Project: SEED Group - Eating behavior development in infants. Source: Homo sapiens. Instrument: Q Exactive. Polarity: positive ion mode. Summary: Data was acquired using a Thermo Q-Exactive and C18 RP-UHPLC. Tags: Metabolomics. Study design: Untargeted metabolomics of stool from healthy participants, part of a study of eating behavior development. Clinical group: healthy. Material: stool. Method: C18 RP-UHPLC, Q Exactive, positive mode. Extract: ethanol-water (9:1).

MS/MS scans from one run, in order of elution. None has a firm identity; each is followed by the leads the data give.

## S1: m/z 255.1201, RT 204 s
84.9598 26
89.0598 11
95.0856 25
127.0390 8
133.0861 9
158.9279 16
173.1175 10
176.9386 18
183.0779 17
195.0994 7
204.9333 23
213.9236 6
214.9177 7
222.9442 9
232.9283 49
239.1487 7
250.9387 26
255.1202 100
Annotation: Likely formula C11H20O5 ([M+Na]+, ion C11H20NaO5+).

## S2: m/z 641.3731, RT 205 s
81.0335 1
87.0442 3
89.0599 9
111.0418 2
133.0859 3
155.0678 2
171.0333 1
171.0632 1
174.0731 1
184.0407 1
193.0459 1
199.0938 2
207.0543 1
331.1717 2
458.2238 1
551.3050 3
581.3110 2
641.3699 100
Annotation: Fragments with one fitting formula: 89.0599 C4H9O2+, 87.0442 C4H7O2+. Often a marker: 89.0599 (polyethylene glycol unit); isomers are possible.

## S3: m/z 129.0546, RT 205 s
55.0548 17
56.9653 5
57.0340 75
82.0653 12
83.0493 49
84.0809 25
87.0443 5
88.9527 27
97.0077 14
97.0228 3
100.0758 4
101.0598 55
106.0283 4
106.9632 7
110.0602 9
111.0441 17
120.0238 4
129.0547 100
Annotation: Mass differences fit H2O to 111.0441, CO to 101.0598, CH2O2 to 83.0493, C2H2O3 to 55.0548. Fragments with one fitting formula: 111.0441 C6H7O2+, 101.0598 C5H9O2+, 87.0443 C4H7O2+, 83.0493 C5H7O+, 57.0340 C3H5O+, 55.0548 C4H7+.

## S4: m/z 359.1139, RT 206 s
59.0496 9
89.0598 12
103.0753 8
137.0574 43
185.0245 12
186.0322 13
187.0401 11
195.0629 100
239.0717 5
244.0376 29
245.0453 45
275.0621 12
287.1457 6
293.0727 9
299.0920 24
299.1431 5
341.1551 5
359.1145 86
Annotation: Best ion formula, uncertain: C16H23O7S+. A better scan would help confirm this.

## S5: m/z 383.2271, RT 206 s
59.0496 15 C3H7O+
71.0494 11 C4H7O+
73.0288 8 C3H5O2+
81.0701 12 C6H9+
87.0442 100 C4H7O2+
89.0598 76 C4H9O2+
93.0698 10 C7H9+
115.0755 14 C6H11O2+
124.0758 21
131.0705 23 C6H11O3+
133.0860 36
175.0966 11 C8H15O4+
181.1221 12 C11H17O2+
201.1121 38 C10H17O4+
202.1155 9
260.1524 14
263.1253 28
323.1464 55
Annotation: Likely formula C17H34O9 ([M+H]+, ion C17H35O9+). (p = 0.75)

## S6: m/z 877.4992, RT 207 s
67.0545 7 C5H7+
79.0543 28 C6H7+
81.0336 46 C5H5O+
81.0701 17 C6H9+
83.0493 28 C5H7O+
89.0597 8 C4H9O2+
91.0542 15 C7H7+
93.0702 7 C7H9+
95.0491 18 C6H7O+
95.0857 8 C7H11+
97.0648 14 C6H9O+
105.0700 15 C8H9+
117.0701 6 C9H9+
119.0855 9 C9H11+
131.0858 8 C10H11+
149.0962 7 C10H13O+
177.0910 6 C11H13O2+
877.5000 100 C38H78NaO20+ precursor
Annotation: [M+Na]+ of C38H78O20; best candidate, uncertain: OCCOCCOCCOCCOCCOCCOCCOCCOCCOCCOCCOCCOCCOCCOCCOCCOCCOCCOCCO. Class: Organooxygen compounds. This ion alone may not settle the call. (p = 0.67)

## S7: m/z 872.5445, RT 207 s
59.0495 2
73.0288 1
73.0651 3
79.0544 2
81.0337 2
87.0442 29 C4H7O2+
89.0598 100 C4H9O2+ from *CCOCCO
90.0631 2
103.0390 4 C4H7O3+
107.0704 3
113.0597 2
117.0912 3
131.0704 7 C6H11O3+
133.0860 57
175.0967 5 C8H15O4+
177.1122 12 C8H17O4+ from *CCOCCOCCOCCO
221.1385 2
447.3469 3
Annotation: [M+NH4]+ of C38H78O20, probably OCCOCCOCCOCCOCCOCCOCCOCCOCCOCCOCCOCCOCCOCCOCCOCCOCCOCCOCCO. Class: Organooxygen compounds. (p = 0.73).
Ranked candidates for C38H78O20 [M+NH4]+: OCCOCCOCCOCCOCCOCCOCCOCCOCCOCCOCCOCCOCCOCCOCCOCCOCCOCCOCCO, p=0.73 | something else, p=0.27

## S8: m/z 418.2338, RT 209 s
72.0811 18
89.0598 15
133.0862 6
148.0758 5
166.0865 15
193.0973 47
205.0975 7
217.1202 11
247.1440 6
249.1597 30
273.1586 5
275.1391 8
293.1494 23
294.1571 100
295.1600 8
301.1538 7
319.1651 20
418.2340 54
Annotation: Tentative formulas, best first: C22H32N3O5+ (96% of fragment height). Fragments with one fitting formula: 89.0598 C4H9O2+, 72.0811 C4H10N+.

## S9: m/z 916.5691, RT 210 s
59.0496 1
73.0287 2
73.0651 4
81.0336 2
87.0442 28 C4H7O2+
89.0598 100 C4H9O2+ from *CCOCCO
90.0631 2
103.0391 3
107.0702 3
113.0596 3
117.0911 3
131.0704 6 C6H11O3+
133.0860 57
134.0895 2
175.0968 4
177.1122 13 C8H17O4+ from *CCOCCOCCOCCO
221.1388 1
447.3473 3
Annotation: [M+NH4]+ of C40H82O21, probably OCCOCCOCCOCCOCCOCCOCCOCCOCCOCCOCCOCCOCCOCCOCCOCCOCCOCCOCCOCCO. (p = 0.77).
Ranked candidates for C40H82O21 [M+NH4]+: OCCOCCOCCOCCOCCOCCOCCOCCOCCOCCOCCOCCOCCOCCOCCOCCOCCOCCOCCOCCO, p=0.77 | something else, p=0.23

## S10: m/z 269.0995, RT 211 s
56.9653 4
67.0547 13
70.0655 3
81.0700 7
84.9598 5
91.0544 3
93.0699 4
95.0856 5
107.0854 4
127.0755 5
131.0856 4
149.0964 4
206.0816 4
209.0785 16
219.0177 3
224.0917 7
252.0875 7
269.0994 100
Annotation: Mass differences fit C2H4O2 to 209.0785. Fragments with one fitting formula: 131.0856 C10H11+, 127.0755 C7H11O2+, 107.0854 C8H11+, 95.0856 C7H11+, 93.0699 C7H9+, 91.0544 C7H7+, 81.0700 C6H9+, 70.0655 C4H8N+, 67.0547 C5H7+. Often a marker: 91.0544 (benzyl or tropylium), 70.0655 (proline immonium); isomers are possible.

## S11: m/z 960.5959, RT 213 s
59.0496 1
73.0286 2
73.0651 3
81.0337 2
87.0442 29 C4H7O2+
89.0598 100 C4H9O2+ from *CCOCCO
90.0631 2
95.0491 1
103.0390 2
107.0703 2
113.0598 2
117.0910 3
131.0703 7 C6H11O3+
133.0860 53
134.0894 1
175.0967 3
177.1122 13 C8H17O4+ from *CCOCCOCCOCCO
447.3480 3
Annotation: [M+NH4]+ of C42H86O22, probably OCCOCCOCCOCCOCCOCCOCCOCCOCCOCCOCCOCCOCCOCCOCCOCCOCCOCCOCCOCCOCCO. A better scan would help confirm this. (p = 0.72).
Ranked candidates for C42H86O22 [M+NH4]+: OCCOCCOCCOCCOCCOCCOCCOCCOCCOCCOCCOCCOCCOCCOCCOCCOCCOCCOCCOCCOCCO, p=0.72 | something else, p=0.28

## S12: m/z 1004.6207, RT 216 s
59.0497 1
73.0287 2
73.0651 3
81.0336 2
83.0494 1
87.0442 28 C4H7O2+
89.0598 100 C4H9O2+ from *CCOCCO
90.0628 2
95.0492 2
107.0703 3
113.0599 3
115.0754 1
117.0910 3
131.0704 6 C6H11O3+
133.0860 53
175.0966 4
177.1123 11 C8H17O4+ from *CCOCCOCCOCCO
447.3463 3
Annotation: [M+NH4]+ of C44H90O23, probably OCCOCCOCCOCCOCCOCCOCCOCCOCCOCCOCCOCCOCCOCCOCCOCCOCCOCCOCCOCCOCCOCCO. (p = 0.75).
Ranked candidates for C44H90O23 [M+NH4]+: OCCOCCOCCOCCOCCOCCOCCOCCOCCOCCOCCOCCOCCOCCOCCOCCOCCOCCOCCOCCOCCOCCO, p=0.75 | something else, p=0.25

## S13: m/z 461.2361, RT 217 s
71.0494 3 C4H7O+
73.0286 3 C3H5O2+
81.0699 3 C6H9+
87.0442 6 C4H7O2+
89.0598 23 C4H9O2+
99.0805 2 C6H11O+
103.0390 2 C4H7O3+
131.0703 2 C6H11O3+
133.0860 11
166.0899 2
177.1121 3 C8H17O4+
299.0624 2
339.1012 3
341.1939 4
357.1130 2
401.2144 5 C18H34NaO8+ (C2H4O2 lost)
415.2301 2 C19H36NaO8+ (CH2O2 lost)
461.2361 100 C20H38NaO10+ precursor
Annotation: Likely formula C20H38O10 ([M+Na]+, ion C20H38NaO10+). This ion alone may not settle the call. (p = 0.82)

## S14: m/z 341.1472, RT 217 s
56.9653 9
69.0702 5 C5H9+
73.0287 9 C3H5O2+
80.0547 5
84.0809 5 C5H10N+
87.0443 9 C4H7O2+
89.0598 30
95.0858 6 C7H11+
103.0392 4 C4H7O3+
126.0916 4 C7H12NO+
131.0704 4 C6H11O3+
133.0858 14
147.0657 4 C6H11O4+
216.1324 4
217.0712 56 C10H12NNaO3+•
217.1326 5 C13H17N2O+
295.0890 9
341.1487 100 C17H22N2NaO4+ precursor
Annotation: Best ion formula, uncertain: C17H22N2NaO4+. A better scan would help confirm this. (p = 0.81)

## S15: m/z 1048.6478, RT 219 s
73.0286 3
73.0651 4 C4H9O+
79.0545 4 C6H7+
81.0337 8 C5H5O+
87.0442 32 C4H7O2+
89.0598 100 C4H9O2+
93.0700 2
103.0389 3
107.0490 2
107.0701 3
113.0600 4
117.0909 3
131.0701 7 C6H11O3+
131.0855 3
133.0860 50
175.0964 5 C8H15O4+
177.1123 11 C8H17O4+
447.3459 3
Annotation: [M+NH4]+ of C46H94O24; best candidate, uncertain: OCCOCCOCCOCCOCCOCCOCCOCCOCCOCCOCCOCCOCCOCCOCCOCCOCCOCCOCCOCCOCCOCCOCCO. A better scan would help confirm this. (p = 0.61).
Ranked candidates for C46H94O24 [M+NH4]+: OCCOCCOCCOCCOCCOCCOCCOCCOCCOCCOCCOCCOCCOCCOCCOCCOCCOCCOCCOCCOCCOCCOCCO, p=0.61 | something else, p=0.39

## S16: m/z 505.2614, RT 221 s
73.0287 4 C3H5O2+
81.0700 4 C6H9+
87.0442 10 C4H7O2+
89.0598 39 C4H9O2+
99.0804 5 C6H11O+
104.9619 5
105.0698 5 C8H9+
119.0856 7 C9H11+
133.0860 20
133.1011 4
161.1326 20 C12H17+
177.1126 6 C8H17O4+
301.1533 6
325.1088 6 C10H22NaO10+
385.1313 10
385.2179 5 C18H34NaO7+
445.1516 8
505.2618 100 C22H42NaO11+ precursor
Annotation: Likely formula C22H42O11 ([M+Na]+, ion C22H42NaO11+). This ion alone may not settle the call. (p = 0.85)

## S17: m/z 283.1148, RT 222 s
57.0704 2 C4H9+
69.0702 2 C5H9+
81.0701 3 C6H9+
89.0598 44 C4H9O2+
95.0856 4 C7H11+
121.1011 2 C9H13+
123.0804 4 C8H11O+
133.0859 18
141.0911 2 C8H13O2+
163.0734 4 C8H12NaO2+
163.1116 2 C11H15O+
177.1123 3 C8H17O4+
223.0943 26 C10H16NaO4+ (C2H4O2 lost)
241.0753 4
259.0852 8
260.0899 2
277.0954 5
283.1154 100 C12H20NaO6+ precursor
Annotation: Likely formula C12H20O6 ([M+Na]+, ion C12H20NaO6+). (p = 0.87)

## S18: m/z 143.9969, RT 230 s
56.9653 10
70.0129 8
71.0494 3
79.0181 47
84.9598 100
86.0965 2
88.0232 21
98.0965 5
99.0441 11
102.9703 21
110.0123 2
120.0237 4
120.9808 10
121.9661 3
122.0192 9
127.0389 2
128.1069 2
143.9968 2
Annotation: Likely inorganic or metal-containing ion. A better scan would help confirm this. (p = 0.78)

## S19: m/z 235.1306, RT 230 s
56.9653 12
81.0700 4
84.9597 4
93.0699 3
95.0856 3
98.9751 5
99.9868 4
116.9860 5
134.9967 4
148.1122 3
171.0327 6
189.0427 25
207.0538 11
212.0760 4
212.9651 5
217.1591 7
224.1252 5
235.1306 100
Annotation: Best ion formula, uncertain: C12H20NaO3+. A better scan would help confirm this.

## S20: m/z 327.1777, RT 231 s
69.0338 1 C4H5O+
79.0545 2 C6H7+
81.0702 2 C6H9+
86.0964 2
89.0598 27 C4H9O2+
107.0855 9 C8H11+
125.0211 3 C4H6NaO3+
133.0860 13
174.0726 2
177.1121 2 C8H17O4+
185.1173 1 C10H17O3+
201.1120 2 C10H17O4+
205.0908 2
207.0994 2 C10H16NaO3+
227.1045 7
249.1171 15
267.1201 10 C12H20NaO5+ (C3H8O lost)
327.1774 100 C15H28NaO6+ precursor
Annotation: Likely formula C15H28O6 ([M+Na]+, ion C15H28NaO6+). A better scan would help confirm this. (p = 0.74)

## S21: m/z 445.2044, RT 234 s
73.0284 4 C3H5O2+
81.0701 5 C6H9+
87.0441 7 C4H7O2+
89.0598 20 C4H9O2+
133.0862 10
136.0759 7
161.1326 8 C12H17+
165.0883 4 C8H14NaO2+
223.0943 5 C10H16NaO4+
231.0841 13 C8H16NaO6+
245.1507 9 C14H22NaO2+
275.1099 22 C10H20NaO7+
301.0776 12
302.0802 4
319.0866 4
387.1998 6
427.1914 4
445.2019 100 C19H34NaO10+ precursor
Annotation: Likely formula C19H34O10 ([M+Na]+, ion C19H34NaO10+). (p = 0.78)

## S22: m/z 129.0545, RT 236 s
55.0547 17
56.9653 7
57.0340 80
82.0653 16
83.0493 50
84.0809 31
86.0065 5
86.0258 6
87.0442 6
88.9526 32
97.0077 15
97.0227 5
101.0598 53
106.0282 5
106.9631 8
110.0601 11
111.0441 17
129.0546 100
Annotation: Mass differences fit H2O to 111.0441, CO to 101.0598, CH2O2 to 83.0493, C2H2O3 to 55.0547. Fragments with one fitting formula: 111.0441 C6H7O2+, 101.0598 C5H9O2+, 87.0442 C4H7O2+, 83.0493 C5H7O+, 57.0340 C3H5O+, 55.0547 C4H7+.

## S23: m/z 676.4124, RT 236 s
71.0493 6 C4H7O+
73.0287 7 C3H5O2+
79.0545 13 C6H7+
81.0337 10 C5H5O+
81.0700 7 C6H9+
83.0492 12 C5H7O+
83.0857 10 C6H11+
87.0442 29 C4H7O2+
89.0598 100 C4H9O2+
91.0543 7 C7H7+
93.0699 8 C7H9+
95.0492 8 C6H7O+
107.0858 9 C8H11+
133.0860 47
177.1124 13 C8H17O4+
201.1121 92 C10H17O4+
245.1382 26 C12H21O5+
289.1638 13 C14H25O6+
Annotation: Likely formula C30H58O15 ([M+NH4]+, ion C30H62NO15+). (p = 0.88).
Ranked candidates for C30H58O15 [M+NH4]+: O=C(O)CCCCCCC(=O)OCCOCCOCCOCCOCCOCCOCCOCCOCCOCCOCCO (in silico), p=0.07 | O=C(CCCCCCC(=O)OCCOCCOCCOCCOCCOCCO)OCCOCCOCCOCCOCCO (in silico), p=0.04 | something else, p=0.89

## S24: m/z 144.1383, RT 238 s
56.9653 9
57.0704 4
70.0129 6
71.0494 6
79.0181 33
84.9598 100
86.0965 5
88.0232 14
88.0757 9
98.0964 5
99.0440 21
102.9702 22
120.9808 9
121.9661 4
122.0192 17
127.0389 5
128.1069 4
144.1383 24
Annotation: Best ion formula, uncertain: C8H18NO+. Much of the strong signal is not assigned to this ion.

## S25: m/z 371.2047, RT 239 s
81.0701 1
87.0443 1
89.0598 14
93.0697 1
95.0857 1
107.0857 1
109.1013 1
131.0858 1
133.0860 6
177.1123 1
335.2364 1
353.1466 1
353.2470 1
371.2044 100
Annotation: Best ion formula, uncertain: C22H28NO4+. What was isolated is the M+1 isotope of that ion. (p = 0.59)
